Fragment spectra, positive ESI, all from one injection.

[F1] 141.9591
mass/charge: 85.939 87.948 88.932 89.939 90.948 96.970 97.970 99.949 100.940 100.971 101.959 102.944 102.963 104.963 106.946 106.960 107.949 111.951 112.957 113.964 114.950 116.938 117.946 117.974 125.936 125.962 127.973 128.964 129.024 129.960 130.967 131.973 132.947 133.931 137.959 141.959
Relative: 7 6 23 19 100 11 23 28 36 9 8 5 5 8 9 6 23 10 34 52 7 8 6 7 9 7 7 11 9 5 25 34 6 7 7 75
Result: Reads as inorganic or metal-containing ion. RT = 14.9 min

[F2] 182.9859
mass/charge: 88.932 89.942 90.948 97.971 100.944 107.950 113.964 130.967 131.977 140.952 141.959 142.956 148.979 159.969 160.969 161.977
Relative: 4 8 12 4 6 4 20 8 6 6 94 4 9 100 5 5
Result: Reads as inorganic or metal-containing ion. RT = 14.9 min

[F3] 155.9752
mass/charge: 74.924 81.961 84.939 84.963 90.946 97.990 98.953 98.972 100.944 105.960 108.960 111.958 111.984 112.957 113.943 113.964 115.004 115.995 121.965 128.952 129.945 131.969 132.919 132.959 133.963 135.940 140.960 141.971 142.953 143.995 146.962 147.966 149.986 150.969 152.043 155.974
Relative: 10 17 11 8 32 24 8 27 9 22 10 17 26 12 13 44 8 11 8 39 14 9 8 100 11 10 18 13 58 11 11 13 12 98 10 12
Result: Reads as inorganic or metal-containing ion. A better scan would help confirm this. RT = 15.0 min

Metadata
Species: Citrus sinensis
MS platform: maXis 4G
Preparation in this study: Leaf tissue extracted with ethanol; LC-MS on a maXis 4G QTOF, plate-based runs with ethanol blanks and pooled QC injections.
Material: leaf
Extract: ethanol
Strain: Valencia orange
Title: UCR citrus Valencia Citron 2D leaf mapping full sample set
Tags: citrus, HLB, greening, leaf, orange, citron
